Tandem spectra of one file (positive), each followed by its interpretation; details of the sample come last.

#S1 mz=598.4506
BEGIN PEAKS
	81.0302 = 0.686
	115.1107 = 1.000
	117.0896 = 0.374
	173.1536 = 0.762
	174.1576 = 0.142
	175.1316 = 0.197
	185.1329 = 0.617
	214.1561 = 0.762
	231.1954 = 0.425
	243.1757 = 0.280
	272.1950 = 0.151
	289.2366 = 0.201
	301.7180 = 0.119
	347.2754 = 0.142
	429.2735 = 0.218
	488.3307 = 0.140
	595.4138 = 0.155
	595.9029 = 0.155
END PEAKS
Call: Low-mass fragments fit 173.1536 C10H21O2+. No formula scored well. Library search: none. It comes off at 8.4 min.

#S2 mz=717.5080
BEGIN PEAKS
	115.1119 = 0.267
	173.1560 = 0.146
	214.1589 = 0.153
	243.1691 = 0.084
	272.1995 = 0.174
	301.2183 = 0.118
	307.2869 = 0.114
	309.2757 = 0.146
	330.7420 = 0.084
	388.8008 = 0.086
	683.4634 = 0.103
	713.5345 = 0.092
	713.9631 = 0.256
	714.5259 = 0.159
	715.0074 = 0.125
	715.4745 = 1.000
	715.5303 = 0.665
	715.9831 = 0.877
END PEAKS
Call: Low-mass fragments fit 115.1119 C7H15O+. No formula scored well. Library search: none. It comes off at 8.9 min.

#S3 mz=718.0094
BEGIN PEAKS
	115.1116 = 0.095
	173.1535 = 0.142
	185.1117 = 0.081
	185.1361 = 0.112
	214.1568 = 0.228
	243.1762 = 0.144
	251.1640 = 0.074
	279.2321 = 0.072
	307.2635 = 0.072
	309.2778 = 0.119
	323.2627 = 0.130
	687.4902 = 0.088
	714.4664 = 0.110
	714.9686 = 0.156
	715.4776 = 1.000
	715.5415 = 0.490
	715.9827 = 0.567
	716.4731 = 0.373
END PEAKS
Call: Low-mass fragments fit 173.1535 C10H21O2+, 115.1116 C7H15O+. No formula scored well. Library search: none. It comes off at 8.9 min.

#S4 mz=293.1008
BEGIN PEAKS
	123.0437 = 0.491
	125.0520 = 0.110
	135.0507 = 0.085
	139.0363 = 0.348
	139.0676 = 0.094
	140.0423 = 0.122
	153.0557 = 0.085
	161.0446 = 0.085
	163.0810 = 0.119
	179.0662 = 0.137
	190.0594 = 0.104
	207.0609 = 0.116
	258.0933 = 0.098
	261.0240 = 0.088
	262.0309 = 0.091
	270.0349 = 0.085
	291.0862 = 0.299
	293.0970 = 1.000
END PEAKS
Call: Low-mass fragments fit 123.0437 C7H7O2+. No formula scored well. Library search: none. It comes off at 1.7 min.

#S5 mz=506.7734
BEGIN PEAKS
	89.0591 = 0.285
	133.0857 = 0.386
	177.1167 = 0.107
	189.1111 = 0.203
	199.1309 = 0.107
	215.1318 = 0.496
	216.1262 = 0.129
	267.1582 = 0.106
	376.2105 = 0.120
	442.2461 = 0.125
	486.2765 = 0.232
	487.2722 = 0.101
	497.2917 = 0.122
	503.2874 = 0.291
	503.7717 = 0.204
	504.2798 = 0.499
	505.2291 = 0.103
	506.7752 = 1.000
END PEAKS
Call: Low-mass fragments fit 133.0857 C6H13O3+, 89.0591 C4H9O2+. Possible markers: 133.0857 (polyethylene glycol unit), 89.0591 (polyethylene glycol unit). No formula scored well. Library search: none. It comes off at 3.9 min.

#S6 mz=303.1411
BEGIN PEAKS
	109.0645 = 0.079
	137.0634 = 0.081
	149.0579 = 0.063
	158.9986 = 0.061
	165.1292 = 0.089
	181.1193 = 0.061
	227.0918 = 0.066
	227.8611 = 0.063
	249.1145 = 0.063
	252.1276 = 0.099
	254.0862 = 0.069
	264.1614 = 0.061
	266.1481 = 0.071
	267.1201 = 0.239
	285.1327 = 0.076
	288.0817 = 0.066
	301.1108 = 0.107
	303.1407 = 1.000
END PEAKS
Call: Mass differences fit 2 H2O to 267.1201. Low-mass fragments fit 109.0645 C7H9O+. No formula scored well. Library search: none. It comes off at 2.2 min.

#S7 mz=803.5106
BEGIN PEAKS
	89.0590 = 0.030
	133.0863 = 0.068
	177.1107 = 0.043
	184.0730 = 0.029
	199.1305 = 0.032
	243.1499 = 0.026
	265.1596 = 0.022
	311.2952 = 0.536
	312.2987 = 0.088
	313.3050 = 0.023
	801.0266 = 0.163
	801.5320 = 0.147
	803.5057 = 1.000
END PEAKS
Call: Low-mass fragments fit 133.0863 C6H13O3+, 89.0590 C4H9O2+. No formula scored well. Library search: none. It comes off at 7.5 min.
